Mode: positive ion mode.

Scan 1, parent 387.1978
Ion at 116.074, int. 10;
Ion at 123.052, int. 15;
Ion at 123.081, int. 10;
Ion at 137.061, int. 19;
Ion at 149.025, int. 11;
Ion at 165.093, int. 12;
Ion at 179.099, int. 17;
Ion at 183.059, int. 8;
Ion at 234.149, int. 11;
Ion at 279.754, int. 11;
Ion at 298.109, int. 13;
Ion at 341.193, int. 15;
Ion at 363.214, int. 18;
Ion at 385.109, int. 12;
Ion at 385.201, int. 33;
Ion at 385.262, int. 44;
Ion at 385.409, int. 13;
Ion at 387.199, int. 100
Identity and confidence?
Neutral losses: CH2O2 to 341.193. Small ions: 137.061 C8H9O2+, 123.081 C8H11O+. Formula: undetermined. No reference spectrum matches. RT = 13.8 min

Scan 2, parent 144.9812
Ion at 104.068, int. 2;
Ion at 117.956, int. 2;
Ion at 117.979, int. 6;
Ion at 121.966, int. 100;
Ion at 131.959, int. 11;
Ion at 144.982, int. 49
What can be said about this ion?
Likely inorganic or metal-containing ion. RT = 13.8 min

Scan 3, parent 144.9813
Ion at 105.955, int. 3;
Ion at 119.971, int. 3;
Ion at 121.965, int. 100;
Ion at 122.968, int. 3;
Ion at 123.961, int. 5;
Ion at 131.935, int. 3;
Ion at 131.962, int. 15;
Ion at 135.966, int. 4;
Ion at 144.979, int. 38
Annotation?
Likely inorganic or metal-containing ion. RT = 13.8 min

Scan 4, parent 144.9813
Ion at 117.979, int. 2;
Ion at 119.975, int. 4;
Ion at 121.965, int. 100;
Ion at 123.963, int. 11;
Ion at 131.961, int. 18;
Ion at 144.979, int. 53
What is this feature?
Likely inorganic or metal-containing ion. RT = 13.8 min

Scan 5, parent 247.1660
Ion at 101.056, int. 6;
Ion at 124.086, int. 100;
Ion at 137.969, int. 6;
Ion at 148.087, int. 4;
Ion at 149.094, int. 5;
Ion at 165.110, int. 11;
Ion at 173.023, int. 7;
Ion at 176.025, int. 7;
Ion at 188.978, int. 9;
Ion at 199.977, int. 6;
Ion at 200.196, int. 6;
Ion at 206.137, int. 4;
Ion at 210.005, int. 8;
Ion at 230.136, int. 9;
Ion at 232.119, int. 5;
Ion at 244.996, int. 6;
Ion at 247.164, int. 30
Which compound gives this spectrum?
Ion formula probably C12H19N6+. This scan alone may not settle the call. RT = 13.8 min.
Fragment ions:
124.086 C6H10N3+
148.087 C8H10N3+
247.164 C12H19N6+ (precursor)

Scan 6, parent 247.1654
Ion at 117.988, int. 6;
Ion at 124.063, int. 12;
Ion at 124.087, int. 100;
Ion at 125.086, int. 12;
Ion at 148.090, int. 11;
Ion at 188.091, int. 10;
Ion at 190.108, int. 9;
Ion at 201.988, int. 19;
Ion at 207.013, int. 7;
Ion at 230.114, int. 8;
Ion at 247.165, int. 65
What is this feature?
Ion formula probably C12H19N6+. This scan alone may not settle the call. RT = 13.9 min.
Fragment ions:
124.087 C6H10N3+
190.108 C9H12N5+
247.165 C12H19N6+ (precursor)

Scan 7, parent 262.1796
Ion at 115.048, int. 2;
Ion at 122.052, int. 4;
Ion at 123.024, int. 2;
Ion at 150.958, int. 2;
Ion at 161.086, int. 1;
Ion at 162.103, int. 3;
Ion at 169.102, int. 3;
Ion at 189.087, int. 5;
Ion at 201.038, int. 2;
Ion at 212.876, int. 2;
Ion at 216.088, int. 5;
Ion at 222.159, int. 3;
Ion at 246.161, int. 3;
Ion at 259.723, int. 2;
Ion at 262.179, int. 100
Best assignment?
Ion formula probably C16H24NO2+. This scan alone may not settle the call. RT = 14.0 min

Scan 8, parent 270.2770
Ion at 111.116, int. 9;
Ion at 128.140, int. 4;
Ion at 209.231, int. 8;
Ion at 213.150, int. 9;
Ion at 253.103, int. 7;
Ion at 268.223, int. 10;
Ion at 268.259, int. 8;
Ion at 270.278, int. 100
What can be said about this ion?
Ion formula probably C17H36NO+. This scan alone may not settle the call. RT = 14.0 min

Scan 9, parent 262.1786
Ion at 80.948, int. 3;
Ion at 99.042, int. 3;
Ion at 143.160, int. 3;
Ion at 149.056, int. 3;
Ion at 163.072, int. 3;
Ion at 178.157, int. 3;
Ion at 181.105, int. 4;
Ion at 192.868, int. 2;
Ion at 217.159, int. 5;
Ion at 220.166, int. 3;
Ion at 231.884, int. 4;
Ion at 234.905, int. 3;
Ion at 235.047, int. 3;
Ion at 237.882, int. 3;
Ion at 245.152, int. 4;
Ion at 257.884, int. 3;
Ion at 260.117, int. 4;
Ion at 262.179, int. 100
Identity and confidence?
Ion formula probably C16H24NO2+. This scan alone may not settle the call. RT = 14.0 min

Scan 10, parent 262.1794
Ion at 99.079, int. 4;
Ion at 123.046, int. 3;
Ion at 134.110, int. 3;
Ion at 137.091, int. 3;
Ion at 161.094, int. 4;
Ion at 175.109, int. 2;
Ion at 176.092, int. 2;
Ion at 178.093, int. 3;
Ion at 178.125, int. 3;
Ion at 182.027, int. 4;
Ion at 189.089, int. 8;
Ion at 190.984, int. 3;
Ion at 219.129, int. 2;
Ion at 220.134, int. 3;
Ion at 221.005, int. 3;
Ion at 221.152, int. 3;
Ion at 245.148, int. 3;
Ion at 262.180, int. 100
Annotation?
Ion formula probably C16H24NO2+. RT = 14.0 min

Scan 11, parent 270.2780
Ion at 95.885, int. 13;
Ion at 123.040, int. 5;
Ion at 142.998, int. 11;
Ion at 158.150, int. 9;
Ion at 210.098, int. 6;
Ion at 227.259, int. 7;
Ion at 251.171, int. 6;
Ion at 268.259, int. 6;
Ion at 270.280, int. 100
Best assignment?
Ion formula probably C17H36NO+. This scan alone may not settle the call. RT = 14.0 min

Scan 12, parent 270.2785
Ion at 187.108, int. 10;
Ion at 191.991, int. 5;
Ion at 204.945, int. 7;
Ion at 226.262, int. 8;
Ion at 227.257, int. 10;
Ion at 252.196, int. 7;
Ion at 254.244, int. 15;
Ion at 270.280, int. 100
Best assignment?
Ion formula probably C17H36NO+. This scan alone may not settle the call. RT = 14.1 min

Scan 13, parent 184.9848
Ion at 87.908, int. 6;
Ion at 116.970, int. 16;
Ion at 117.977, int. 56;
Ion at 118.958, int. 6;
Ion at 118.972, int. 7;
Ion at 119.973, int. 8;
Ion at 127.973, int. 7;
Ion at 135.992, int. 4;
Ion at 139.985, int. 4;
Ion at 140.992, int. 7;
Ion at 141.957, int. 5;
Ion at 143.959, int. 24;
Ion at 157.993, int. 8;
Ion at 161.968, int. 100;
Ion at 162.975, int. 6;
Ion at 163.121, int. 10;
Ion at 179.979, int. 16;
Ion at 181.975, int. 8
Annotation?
Likely inorganic or metal-containing ion. RT = 14.1 min

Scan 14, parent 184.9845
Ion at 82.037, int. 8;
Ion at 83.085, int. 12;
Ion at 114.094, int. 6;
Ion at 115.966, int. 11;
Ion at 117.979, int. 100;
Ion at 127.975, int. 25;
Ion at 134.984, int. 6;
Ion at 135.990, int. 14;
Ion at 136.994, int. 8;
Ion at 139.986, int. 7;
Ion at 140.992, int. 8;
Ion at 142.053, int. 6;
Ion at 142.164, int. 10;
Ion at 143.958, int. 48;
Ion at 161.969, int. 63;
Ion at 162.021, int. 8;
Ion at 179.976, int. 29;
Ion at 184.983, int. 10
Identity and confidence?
Likely inorganic or metal-containing ion. RT = 14.1 min

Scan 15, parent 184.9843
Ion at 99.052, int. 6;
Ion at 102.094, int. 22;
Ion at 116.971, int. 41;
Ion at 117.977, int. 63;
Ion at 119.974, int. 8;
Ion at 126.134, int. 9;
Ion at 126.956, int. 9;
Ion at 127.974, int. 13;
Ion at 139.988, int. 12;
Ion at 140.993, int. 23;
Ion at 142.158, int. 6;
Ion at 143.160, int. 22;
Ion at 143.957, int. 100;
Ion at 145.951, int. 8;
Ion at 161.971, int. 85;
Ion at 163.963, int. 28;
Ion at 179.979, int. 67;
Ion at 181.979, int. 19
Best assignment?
Likely inorganic or metal-containing ion. RT = 14.2 min

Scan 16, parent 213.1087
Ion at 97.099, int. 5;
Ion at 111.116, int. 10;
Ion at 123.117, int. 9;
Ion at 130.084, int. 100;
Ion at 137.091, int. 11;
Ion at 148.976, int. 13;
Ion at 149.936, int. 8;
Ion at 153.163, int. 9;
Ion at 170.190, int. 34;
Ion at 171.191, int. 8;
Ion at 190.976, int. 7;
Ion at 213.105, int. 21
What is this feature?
Small ions: 111.116 C8H15+. Formula: undetermined. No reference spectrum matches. RT = 14.2 min

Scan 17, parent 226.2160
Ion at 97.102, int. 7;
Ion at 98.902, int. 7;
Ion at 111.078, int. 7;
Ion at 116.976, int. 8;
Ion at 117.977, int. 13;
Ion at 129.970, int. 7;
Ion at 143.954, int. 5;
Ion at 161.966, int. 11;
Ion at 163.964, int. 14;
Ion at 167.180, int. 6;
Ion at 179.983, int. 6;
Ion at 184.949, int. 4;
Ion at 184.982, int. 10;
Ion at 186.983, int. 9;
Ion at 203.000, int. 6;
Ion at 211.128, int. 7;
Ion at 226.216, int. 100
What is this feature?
Ion formula probably C14H28NO+. This scan alone may not settle the call. RT = 14.2 min

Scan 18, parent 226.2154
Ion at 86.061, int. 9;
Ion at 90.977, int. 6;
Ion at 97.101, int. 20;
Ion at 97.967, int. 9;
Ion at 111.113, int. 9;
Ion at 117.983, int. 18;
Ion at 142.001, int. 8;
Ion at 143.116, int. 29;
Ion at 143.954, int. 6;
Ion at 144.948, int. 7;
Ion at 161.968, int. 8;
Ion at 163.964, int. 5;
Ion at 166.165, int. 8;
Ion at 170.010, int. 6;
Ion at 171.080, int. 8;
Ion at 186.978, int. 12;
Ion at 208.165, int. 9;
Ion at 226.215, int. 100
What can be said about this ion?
Ion formula probably C14H28NO+. This scan alone may not settle the call. RT = 14.2 min

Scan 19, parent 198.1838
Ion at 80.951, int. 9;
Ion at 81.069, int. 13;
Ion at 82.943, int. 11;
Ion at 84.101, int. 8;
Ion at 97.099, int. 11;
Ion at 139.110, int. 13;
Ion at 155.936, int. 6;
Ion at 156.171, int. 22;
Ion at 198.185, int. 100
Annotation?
Ion formula probably C12H24NO+. This scan alone may not settle the call. RT = 14.2 min

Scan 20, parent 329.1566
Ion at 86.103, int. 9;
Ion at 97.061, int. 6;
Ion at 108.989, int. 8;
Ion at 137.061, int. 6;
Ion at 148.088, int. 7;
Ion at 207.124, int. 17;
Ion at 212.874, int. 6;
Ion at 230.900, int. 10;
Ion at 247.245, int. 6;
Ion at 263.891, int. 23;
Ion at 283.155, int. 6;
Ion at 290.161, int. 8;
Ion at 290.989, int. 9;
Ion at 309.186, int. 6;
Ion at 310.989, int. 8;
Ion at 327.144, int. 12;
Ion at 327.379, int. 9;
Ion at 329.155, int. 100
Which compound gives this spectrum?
Small ions: 137.061 C8H9O2+. Formula: undetermined. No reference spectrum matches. RT = 14.3 min

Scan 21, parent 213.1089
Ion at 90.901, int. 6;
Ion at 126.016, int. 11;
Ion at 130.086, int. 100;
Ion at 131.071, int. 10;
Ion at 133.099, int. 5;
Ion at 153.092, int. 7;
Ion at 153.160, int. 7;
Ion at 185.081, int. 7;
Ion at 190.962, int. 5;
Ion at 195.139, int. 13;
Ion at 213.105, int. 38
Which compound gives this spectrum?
Tentative formulas, best first: C6H17N2O6+, score 0.09. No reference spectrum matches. RT = 14.3 min

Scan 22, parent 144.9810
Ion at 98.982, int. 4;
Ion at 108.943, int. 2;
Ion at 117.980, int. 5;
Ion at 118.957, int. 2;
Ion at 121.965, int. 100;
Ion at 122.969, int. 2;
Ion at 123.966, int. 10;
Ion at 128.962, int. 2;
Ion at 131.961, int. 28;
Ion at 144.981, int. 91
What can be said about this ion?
Likely inorganic or metal-containing ion. RT = 14.3 min

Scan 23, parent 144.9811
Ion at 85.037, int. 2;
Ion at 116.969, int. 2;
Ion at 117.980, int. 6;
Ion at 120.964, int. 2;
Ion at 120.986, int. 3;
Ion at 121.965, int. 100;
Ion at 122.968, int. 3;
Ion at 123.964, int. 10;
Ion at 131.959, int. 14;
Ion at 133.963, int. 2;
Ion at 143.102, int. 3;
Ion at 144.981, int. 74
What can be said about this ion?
Likely inorganic or metal-containing ion. RT = 14.3 min

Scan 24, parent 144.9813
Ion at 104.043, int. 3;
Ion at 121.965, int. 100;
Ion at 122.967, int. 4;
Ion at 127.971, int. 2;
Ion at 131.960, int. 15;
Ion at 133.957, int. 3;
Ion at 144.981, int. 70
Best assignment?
Likely inorganic or metal-containing ion. RT = 14.4 min

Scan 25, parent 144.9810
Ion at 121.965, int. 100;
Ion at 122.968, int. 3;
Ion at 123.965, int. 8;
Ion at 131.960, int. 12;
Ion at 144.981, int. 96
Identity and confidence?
Likely inorganic or metal-containing ion. RT = 14.4 min

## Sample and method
Mass spectrometer: maXis
Preparation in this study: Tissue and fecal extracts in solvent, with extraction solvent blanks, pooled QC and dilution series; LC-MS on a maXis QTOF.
This injection: run type: pooled QC
Data set: CalTech murine model autism study
